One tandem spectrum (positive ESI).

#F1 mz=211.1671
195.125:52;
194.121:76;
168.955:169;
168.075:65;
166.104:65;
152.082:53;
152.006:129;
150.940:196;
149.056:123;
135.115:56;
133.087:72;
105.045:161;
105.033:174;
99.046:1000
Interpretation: Tentative composition C13H23O2+. May be an in-source fragment. Much of the strong signal is not assigned to this ion. Retention 4.9 min.

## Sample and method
Source given for the study: eudicotyledons
Acquired on: Maxis II q-TOF
Preparation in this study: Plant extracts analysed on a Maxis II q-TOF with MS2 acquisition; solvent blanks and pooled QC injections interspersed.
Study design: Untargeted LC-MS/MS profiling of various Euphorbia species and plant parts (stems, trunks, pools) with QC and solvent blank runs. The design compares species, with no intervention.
Material: main branch
Dataset: Various plant parts
